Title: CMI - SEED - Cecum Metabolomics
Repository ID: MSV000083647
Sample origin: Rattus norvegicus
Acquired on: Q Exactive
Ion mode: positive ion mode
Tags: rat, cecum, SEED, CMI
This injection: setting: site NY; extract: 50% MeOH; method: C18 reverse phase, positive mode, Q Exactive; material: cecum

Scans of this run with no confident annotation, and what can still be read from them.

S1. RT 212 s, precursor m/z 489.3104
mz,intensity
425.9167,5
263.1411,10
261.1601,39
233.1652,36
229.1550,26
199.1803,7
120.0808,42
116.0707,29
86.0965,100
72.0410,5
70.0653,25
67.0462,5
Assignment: Ranked ion formulas (unconfirmed): C31H41N2O3+, score 0.69. Top candidate: [M+H]+ of C31H40N2O3. Assuming C31H41N2O3+: fragment formulas: 261.1601 C15H21N2O2+, 233.1652 C14H21N2O+, 229.1550 C11H21N2O3+, 199.1803 C11H23N2O+, 120.0808 C8H10N+, 116.0707 C5H10NO2+, 86.0965 C5H12N+, 70.0653 C4H8N+. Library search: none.

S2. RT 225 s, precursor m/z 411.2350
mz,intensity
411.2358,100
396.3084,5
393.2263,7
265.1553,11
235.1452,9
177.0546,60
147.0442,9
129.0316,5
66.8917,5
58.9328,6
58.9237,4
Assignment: Tentative composition C20H36NaO7+. This scan alone may not settle the call. (p = 0.70).
Annotated peaks: 411.2358: precursor; 177.0546: C10H9O3+; 147.0442: C9H7O2+

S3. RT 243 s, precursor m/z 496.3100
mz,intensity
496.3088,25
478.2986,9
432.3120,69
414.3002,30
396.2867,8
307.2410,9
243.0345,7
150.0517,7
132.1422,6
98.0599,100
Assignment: C27H46NO5S+; most likely C27H45NO5S as [M+H]+. No structure assigned. (p = 0.80).
Annotated peaks: 496.3088: precursor; 478.2986: C27H44NO4S+ (loss of H2O); 432.3120: C26H42NO4+ (loss of CH4OS); 414.3002: C26H40NO3+ (loss of CH6O2S); 98.0599: C5H8NO+
Structure candidates for C27H45NO5S [M+H]+, most likely first: CC(CCC(=O)NCCS(C)=O)C1CCC2C3C(O)CC4CC(O)CCC4(C)C3CC(=O)C12C (in silico): 20%; something else: 80%

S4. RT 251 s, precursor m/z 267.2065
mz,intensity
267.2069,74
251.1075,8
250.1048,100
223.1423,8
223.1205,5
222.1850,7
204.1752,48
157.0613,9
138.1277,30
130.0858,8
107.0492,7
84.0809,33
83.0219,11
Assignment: The ion is C15H27N2O2+. Likely class: Carboxylic acids and derivatives. This scan alone may not settle the call. (p = 0.97).
Annotated peaks: 267.2069: precursor; 222.1850: C14H24NO+ (loss of CH3NO); 204.1752: C14H22N+ (loss of CH5NO2); 138.1277: C9H16N+; 130.0858: C6H12NO2+; 107.0492: C7H7O+; 84.0809: C5H10N+

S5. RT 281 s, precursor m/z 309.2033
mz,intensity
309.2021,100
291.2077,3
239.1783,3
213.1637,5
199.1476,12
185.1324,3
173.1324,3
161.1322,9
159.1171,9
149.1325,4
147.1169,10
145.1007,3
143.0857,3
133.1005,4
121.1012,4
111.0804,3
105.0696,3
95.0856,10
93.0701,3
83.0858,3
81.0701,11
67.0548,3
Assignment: Tentative composition C16H30NaO4+. (p = 0.76).
Annotated peaks: 309.2021: precursor; 213.1637: C16H21+ (loss of H9NaO4); 199.1476: C15H19+; 185.1324: C14H17+; 173.1324: C13H17+; 161.1322: C12H17+; 159.1171: C12H15+; 149.1325: C11H17+; 147.1169: C11H15+; 145.1007: C11H13+; 143.0857: C11H11+; 133.1005: C10H13+; 121.1012: C9H13+; 111.0804: C7H11O+; 105.0696: C8H9+; 95.0856: C7H11+; 93.0701: C7H9+; 83.0858: C6H11+; 81.0701: C6H9+; 67.0548: C5H7+

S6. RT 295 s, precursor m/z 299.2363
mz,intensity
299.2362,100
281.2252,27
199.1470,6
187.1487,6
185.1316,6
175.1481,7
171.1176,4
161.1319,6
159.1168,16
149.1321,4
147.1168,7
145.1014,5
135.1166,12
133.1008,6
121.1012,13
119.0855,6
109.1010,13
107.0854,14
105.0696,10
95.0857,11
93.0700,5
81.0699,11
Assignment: The ion is C21H31O+. (p = 1.00).
Annotated peaks: 299.2362: precursor; 187.1487: C14H19+; 185.1316: C14H17+; 175.1481: C13H19+; 171.1176: C13H15+; 161.1319: C12H17+; 159.1168: C12H15+; 149.1321: C11H17+; 147.1168: C11H15+; 145.1014: C11H13+; 135.1166: C10H15+; 133.1008: C10H13+; 121.1012: C9H13+; 119.0855: C9H11+; 109.1010: C8H13+; 107.0854: C8H11+; 105.0696: C8H9+; 95.0857: C7H11+; 93.0700: C7H9+; 81.0699: C6H9+
Structure candidates for C21H32O2 [M+H-H2O]+, most likely first: 5beta-pregnan-3,20-dione, CC(=O)C1CCC2C3CCC4CC(=O)CCC4(C)C3CCC12C: 29%; C=C1CCC2C3CCC4CC(C)(O)CCC4(C=O)C3CCC12C: 4%; something else: 67%

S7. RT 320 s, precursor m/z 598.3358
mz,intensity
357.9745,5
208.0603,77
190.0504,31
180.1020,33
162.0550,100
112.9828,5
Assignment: Ranked ion formulas (unconfirmed): C27H53NO11P+, score 0.37; C34H48NO8+, score 0.15. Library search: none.

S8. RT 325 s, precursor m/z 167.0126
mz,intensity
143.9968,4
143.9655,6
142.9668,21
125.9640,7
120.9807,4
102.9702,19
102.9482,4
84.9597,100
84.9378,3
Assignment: Likely inorganic or metal-containing ion. (p = 0.80)

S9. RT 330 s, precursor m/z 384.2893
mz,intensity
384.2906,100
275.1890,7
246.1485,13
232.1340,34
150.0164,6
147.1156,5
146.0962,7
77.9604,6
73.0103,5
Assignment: Tentative composition C25H38NO2+. (p = 0.89).
Annotated peaks: 384.2906: precursor; 246.1485: C15H20NO2+; 232.1340: C14H18NO2+; 146.0962: C10H12N+
Structure candidates for C25H37NO2 [M+H]+, most likely first: COc1cc2c3c(n(C)c2c(C)c1OC)C(C)CCC1C(C)(C)CCCC31C: 16%; CC(C)=CCCC(C)=CCCC1(C)CCc2c(O)cc(N3CCCC3)cc2O1: 5%; something else: 79%

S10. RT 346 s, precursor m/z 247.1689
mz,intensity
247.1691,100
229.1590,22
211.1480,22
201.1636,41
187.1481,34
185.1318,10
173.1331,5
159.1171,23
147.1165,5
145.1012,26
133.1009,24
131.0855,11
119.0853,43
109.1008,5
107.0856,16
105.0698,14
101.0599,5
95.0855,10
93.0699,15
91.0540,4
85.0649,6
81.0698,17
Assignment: The ion is C16H23O2+. This scan alone may not settle the call. (p = 0.91).
Annotated peaks: 247.1691: precursor; 229.1590: C16H21O+ (loss of H2O); 211.1480: C16H19+ (loss of 2 H2O); 201.1636: C15H21+ (loss of CH2O2); 187.1481: C14H19+ (loss of C2H4O2); 185.1318: C14H17+ (loss of C2H6O2); 173.1331: C13H17+ (loss of C3H6O2); 159.1171: C12H15+ (loss of C4H8O2); 147.1165: C11H15+; 145.1012: C11H13+; 133.1009: C10H13+; 131.0855: C10H11+; 119.0853: C9H11+; 109.1008: C8H13+; 107.0856: C8H11+; 105.0698: C8H9+; 101.0599: C5H9O2+; 95.0855: C7H11+; 93.0699: C7H9+; 91.0540: C7H7+; 85.0649: C5H9O+; 81.0698: C6H9+

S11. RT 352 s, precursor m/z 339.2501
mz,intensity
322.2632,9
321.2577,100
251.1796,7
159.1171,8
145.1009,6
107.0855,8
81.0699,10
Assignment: Fragments with one fitting formula: 107.0855 C8H11+, 81.0699 C6H9+. No confident formula. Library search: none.

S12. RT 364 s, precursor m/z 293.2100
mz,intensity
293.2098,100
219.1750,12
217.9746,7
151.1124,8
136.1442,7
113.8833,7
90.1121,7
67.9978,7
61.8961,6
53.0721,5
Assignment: Tentative composition C18H29O3+. This scan alone may not settle the call.

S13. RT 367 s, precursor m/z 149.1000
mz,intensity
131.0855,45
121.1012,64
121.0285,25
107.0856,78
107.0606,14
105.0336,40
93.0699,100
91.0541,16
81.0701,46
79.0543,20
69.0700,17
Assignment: No confident formula. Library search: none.

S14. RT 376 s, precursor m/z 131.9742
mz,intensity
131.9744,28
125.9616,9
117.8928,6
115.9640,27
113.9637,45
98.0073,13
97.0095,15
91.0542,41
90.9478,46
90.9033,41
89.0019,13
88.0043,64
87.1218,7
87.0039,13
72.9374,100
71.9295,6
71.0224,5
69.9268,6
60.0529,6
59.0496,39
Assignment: Likely iron adduct ion: FeC2H6NO2+. (p = 0.97)
